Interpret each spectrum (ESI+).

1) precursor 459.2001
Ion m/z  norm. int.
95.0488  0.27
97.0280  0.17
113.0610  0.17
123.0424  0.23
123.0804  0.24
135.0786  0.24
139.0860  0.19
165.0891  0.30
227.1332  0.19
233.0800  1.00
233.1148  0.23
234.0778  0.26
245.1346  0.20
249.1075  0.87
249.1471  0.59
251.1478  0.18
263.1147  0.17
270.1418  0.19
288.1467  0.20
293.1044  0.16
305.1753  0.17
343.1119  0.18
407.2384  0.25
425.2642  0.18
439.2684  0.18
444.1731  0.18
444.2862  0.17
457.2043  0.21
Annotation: Unknown. tR 3.7 min.

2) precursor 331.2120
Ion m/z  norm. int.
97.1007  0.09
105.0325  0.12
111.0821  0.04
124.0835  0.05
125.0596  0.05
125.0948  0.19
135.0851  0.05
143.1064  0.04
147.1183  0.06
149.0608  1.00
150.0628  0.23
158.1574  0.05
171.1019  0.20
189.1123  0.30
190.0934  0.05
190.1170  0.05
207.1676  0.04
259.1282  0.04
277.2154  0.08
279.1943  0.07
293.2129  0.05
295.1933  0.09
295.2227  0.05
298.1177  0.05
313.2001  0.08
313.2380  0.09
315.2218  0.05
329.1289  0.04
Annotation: Best ion formula, uncertain: C17H31O6+. This ion alone may not settle the call. tR 4.8 min.

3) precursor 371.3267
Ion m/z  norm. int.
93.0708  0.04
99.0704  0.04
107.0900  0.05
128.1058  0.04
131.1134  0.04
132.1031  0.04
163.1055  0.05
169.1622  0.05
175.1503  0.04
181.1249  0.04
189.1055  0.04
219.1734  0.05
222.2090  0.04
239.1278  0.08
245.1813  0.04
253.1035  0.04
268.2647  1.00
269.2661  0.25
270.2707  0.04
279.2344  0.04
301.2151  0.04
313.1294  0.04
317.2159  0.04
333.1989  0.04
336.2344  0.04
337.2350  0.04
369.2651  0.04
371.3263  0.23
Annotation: Best ion formula, uncertain: C21H43N2O3+. This scan alone may not settle the call. tR 5.4 min.
Peaks: m/z 268.2647 C17H34NO+ (C4H9NO2 lost); m/z 371.3263 C21H43N2O3+ precursor

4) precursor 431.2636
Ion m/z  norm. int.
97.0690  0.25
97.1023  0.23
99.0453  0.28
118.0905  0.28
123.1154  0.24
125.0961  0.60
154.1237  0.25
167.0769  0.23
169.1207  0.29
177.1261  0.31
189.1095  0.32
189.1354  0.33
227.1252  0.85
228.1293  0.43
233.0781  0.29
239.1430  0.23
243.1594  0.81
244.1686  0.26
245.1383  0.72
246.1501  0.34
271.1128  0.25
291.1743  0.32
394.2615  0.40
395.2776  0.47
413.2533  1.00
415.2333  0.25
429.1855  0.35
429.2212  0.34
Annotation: Neutral losses: H2O to 413.2533. tR 4.8 min.

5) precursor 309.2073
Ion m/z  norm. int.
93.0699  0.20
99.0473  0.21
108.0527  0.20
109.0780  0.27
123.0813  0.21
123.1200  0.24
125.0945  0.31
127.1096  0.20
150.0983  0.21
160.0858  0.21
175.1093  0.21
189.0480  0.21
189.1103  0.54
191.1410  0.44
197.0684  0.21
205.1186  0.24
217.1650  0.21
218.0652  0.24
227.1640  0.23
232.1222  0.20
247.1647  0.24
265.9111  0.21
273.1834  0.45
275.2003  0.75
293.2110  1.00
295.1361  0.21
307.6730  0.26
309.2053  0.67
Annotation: Best ion formula, uncertain: C18H29O4+. Much of the strong signal is not assigned to this ion. tR 4.9 min.

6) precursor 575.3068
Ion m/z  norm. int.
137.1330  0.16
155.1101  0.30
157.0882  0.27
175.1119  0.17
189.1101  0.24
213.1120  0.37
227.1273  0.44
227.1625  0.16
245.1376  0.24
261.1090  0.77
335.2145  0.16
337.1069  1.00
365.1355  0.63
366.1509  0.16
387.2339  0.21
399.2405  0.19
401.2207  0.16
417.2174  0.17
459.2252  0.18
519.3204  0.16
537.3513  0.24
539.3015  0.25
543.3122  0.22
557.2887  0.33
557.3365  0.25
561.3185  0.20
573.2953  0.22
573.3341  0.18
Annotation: Ion formula C28H47O12+; adduct and structure open. This scan alone may not settle the call. Much of the strong signal is not assigned to this ion. tR 5.0 min.

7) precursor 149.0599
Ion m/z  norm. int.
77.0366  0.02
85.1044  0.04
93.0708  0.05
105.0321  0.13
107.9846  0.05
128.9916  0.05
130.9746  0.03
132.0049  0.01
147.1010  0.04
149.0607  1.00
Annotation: Ion C9H9O2+, likely [M+H]+ of C9H8O2; structure open. tR 5.1 min.

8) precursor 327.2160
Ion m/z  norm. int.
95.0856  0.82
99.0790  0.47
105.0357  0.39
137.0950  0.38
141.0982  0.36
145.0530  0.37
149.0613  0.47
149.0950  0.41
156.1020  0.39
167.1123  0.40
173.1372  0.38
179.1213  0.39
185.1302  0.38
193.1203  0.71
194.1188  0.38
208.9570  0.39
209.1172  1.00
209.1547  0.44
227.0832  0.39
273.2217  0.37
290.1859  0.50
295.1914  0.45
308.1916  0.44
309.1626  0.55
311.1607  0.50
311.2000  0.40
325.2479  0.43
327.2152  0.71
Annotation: Best ion formula, uncertain: C18H31O5+. This scan alone may not settle the call. Much of the strong signal is not assigned to this ion. tR 3.9 min.

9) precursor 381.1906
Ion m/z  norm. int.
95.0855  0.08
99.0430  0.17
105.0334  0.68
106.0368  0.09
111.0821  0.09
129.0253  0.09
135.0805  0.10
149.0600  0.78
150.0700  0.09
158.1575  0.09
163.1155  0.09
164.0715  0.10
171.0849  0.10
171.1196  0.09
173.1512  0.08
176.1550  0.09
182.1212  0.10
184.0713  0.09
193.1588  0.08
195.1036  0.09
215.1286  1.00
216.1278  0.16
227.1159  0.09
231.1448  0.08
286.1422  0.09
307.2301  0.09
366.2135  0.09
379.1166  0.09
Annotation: Best ion formula, uncertain: C20H29O7+. tR 5.1 min.
Peaks: m/z 95.0855 C7H11+; m/z 99.0430 C5H7O2+; m/z 105.0334 C7H5O+; m/z 135.0805 C9H11O+; m/z 149.0600 C9H9O2+; m/z 193.1588 C13H21O+ (C7H8O6 lost); m/z 215.1286 C11H19O4+ (C9H10O3 lost)

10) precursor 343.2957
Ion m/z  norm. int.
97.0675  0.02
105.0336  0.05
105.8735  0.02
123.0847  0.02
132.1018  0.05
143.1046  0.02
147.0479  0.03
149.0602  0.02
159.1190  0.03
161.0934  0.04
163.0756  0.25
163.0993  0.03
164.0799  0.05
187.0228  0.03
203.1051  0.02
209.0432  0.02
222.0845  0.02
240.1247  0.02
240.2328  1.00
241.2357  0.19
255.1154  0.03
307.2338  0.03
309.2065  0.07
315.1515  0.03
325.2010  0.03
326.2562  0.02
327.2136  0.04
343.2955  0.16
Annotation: Ion formula C19H39N2O3+; adduct and structure open. Class: Carboxylic acids and derivatives. This scan alone may not settle the call. tR 4.8 min.
Peaks: m/z 105.0336 C7H5O+; m/z 132.1018 C6H14NO2+; m/z 163.0756 C10H11O2+ (C9H28N2O lost); m/z 240.2328 C15H30NO+ (C4H9NO2 lost); m/z 343.2955 C19H39N2O3+ precursor

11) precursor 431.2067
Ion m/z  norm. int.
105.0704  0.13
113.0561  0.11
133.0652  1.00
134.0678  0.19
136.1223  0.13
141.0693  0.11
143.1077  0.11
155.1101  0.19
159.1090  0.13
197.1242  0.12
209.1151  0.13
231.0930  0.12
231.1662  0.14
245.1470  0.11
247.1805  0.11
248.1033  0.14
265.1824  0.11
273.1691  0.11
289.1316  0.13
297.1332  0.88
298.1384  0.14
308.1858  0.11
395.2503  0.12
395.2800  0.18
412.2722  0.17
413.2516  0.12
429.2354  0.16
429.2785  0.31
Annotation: Best ion formula, uncertain: C24H31O7+. tR 5.0 min.

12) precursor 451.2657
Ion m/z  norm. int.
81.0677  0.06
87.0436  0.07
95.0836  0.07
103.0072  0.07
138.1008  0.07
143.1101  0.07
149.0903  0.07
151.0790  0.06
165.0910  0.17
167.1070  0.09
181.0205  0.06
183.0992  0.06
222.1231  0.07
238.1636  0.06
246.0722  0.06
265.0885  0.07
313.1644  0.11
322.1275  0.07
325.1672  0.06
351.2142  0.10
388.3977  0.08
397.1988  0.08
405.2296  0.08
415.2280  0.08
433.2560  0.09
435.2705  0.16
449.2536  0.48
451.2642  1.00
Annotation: Neutral losses: H2O to 433.2560. Low-mass fragments fit 87.0436 C4H7O2+. tR 3.7 min.

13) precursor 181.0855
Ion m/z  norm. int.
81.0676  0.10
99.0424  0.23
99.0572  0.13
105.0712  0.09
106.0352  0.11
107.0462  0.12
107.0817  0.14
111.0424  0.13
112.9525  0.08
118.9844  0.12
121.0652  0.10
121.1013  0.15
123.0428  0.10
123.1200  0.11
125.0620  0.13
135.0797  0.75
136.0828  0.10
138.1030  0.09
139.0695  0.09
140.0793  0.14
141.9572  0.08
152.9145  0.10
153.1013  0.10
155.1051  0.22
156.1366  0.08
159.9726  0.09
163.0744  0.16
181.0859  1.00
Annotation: Ion formula C10H13O3+; adduct and structure open. tR 3.8 min.

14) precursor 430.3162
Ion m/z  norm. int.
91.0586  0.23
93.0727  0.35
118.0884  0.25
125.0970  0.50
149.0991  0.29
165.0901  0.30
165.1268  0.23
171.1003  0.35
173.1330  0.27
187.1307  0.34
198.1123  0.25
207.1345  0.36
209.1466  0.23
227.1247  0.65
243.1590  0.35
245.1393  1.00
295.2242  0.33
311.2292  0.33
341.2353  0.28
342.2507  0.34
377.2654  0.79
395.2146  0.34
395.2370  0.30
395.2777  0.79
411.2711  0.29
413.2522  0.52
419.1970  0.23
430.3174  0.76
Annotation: Neutral losses: H2O + NH3 to 395.2777. Low-mass fragments fit 173.1330 C13H17+, 125.0970 C8H13O+. tR 4.8 min.

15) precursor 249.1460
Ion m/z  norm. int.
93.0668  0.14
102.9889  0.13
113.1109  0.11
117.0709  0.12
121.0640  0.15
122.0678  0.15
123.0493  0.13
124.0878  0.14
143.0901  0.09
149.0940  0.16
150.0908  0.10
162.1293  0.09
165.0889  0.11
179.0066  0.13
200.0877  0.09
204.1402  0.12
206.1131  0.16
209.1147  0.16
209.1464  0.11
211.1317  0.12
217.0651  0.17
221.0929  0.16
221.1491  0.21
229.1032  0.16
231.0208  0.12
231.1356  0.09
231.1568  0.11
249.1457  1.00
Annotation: Best ion formula, uncertain: C13H22NaO3+. This ion alone may not settle the call. tR 4.5 min.

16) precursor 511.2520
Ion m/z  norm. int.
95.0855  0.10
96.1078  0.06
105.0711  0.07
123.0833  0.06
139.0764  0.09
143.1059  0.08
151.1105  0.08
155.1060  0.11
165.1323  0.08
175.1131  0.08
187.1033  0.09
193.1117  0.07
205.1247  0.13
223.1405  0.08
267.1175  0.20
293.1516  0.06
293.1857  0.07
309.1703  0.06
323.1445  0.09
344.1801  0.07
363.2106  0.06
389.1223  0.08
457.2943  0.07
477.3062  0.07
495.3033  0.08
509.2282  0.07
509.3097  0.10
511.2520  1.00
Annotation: Best ion formula, uncertain: C24H40NaO10+. This ion alone may not settle the call. tR 4.5 min.

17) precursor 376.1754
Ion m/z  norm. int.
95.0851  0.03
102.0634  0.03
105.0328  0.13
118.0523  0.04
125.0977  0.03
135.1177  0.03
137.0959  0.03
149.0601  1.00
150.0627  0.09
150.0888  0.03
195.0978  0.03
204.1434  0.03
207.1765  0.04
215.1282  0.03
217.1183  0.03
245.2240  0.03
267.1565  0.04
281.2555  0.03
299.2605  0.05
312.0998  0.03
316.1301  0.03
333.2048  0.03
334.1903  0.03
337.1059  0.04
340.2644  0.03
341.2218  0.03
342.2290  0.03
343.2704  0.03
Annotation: [M+NH4]+ of C20H22O6; a weak lead is Triethylene glycol dibenzoate, O=C(OCCOCCOCCOC(=O)c1ccccc1)c1ccccc1 or something close to it. tR 5.6 min.
Structure candidates for C20H22O6 [M+NH4]+, most likely first: Triethylene glycol dibenzoate, O=C(OCCOCCOCCOC(=O)c1ccccc1)c1ccccc1, p=43%; other, p=57%
Peaks: m/z 105.0328 C7H5O+; m/z 149.0601 C9H9O2+

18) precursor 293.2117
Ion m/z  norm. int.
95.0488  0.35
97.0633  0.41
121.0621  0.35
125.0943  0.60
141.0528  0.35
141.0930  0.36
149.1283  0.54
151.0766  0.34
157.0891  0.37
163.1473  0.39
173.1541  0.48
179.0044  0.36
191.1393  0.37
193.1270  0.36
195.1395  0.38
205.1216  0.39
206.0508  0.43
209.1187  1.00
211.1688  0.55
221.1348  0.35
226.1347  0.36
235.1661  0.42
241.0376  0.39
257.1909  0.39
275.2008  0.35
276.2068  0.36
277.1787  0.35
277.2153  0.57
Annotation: Ion formula C18H29O3+; adduct and structure open. tR 3.9 min.

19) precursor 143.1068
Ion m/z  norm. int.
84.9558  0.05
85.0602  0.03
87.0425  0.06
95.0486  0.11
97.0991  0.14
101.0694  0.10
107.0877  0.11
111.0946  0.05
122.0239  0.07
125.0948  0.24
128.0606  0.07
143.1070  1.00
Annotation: Ion C8H15O2+, likely [M+H]+ of C8H14O2; structure open. tR 4.5 min.

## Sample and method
Organism or sample type: Homo sapiens
Mass spectrometer: maXis
Preparation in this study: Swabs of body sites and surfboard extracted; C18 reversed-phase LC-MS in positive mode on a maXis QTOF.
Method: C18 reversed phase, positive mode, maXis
Material: skin swab: Head
Study: Surferbiome Ireland
Tags: surfer, american gut
MassIVE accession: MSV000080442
